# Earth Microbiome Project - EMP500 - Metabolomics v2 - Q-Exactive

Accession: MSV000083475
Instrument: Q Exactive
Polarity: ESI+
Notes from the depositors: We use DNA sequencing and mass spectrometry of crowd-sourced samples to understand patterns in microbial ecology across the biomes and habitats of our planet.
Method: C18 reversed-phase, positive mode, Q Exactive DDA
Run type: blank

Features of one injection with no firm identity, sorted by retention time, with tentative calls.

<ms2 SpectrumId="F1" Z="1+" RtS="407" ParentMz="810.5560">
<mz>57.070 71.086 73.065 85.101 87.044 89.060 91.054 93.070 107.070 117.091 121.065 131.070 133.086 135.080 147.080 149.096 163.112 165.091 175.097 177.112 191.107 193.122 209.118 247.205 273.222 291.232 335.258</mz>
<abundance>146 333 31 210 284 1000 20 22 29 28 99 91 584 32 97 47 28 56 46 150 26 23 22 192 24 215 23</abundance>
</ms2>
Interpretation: Tentatively CCCCCCCCCc1ccc(OCCOCCOCCOCCOCCOCCOCCOCCOCCOCCOCCOCCOCCO)cc1 or a related isomer (C41H76O14, [M+NH4]+).
Candidates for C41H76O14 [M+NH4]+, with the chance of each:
CCCCCCCCCc1ccc(OCCOCCOCCOCCOCCOCCOCCOCCOCCOCCOCCOCCOCCO)cc1: 0.23
CCCCCCC(C)(C)c1ccc(OCCOCCOCCOCCOCCOCCOCCOCCOCCOCCOCCOCCOCCO)cc1: 0.05
CCC(C)CCC(CC)c1ccc(OCCOCCOCCOCCOCCOCCOCCOCCOCCOCCOCCOCCOCCO)cc1: 0.05
CCCCCC(C)(CC)c1ccc(OCCOCCOCCOCCOCCOCCOCCOCCOCCOCCOCCOCCOCCO)cc1: 0.03
other: 0.64
Assigned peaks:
57.070 = C4H9+
71.086 = C5H11+
85.101 = C6H13+
87.044 = C4H7O2+
89.060 = C4H9O2+
121.065 = C8H9O+
131.070 = C6H11O3+
133.086 = C6H13O3+
147.080 = C10H11O+
149.096 = C10H13O+
165.091 = C10H13O2+
175.097 = C8H15O4+
177.112 = C8H17O4+
247.205 = C17H27O+
291.232 = C19H31O2+

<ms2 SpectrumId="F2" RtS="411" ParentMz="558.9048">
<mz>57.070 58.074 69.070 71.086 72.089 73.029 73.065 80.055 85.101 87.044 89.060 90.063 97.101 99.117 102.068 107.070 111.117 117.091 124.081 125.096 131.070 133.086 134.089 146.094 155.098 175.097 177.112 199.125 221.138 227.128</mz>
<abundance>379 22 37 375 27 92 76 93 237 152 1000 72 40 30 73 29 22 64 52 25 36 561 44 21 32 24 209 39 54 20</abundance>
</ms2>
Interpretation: Small ions: 133.086 C6H13O3+, 117.091 C6H13O2+, 89.060 C4H9O2+, 87.044 C4H7O2+, 85.101 C6H13+, 73.065 C4H9O+, 73.029 C3H5O2+, 71.086 C5H11+.

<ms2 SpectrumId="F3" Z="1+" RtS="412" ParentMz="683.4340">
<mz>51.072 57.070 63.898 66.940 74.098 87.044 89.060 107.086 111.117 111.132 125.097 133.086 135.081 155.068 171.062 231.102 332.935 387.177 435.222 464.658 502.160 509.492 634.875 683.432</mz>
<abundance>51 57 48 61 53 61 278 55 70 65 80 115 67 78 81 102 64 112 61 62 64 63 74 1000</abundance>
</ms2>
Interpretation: Tentatively CCCCCCCCCc1ccc(OCCOCCOCCOCCOCCOCCOCCOCCOCCOCCO)cc1 or a related isomer (C35H64O11, [M+Na]+). Another ion of the same compound would help confirm this.
Assigned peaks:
57.070 = C4H9+
87.044 = C4H7O2+
89.060 = C4H9O2+
107.086 = C8H11+
111.117 = C8H15+
125.097 = C8H13O+
133.086 = C6H13O3+
135.081 = C9H11O+
155.068 = C6H12NaO3+
171.062 = C6H12NaO4+
231.102 = C14H15O3+
435.222 = C20H35O10+
683.432 = C35H64NaO11+ (precursor)
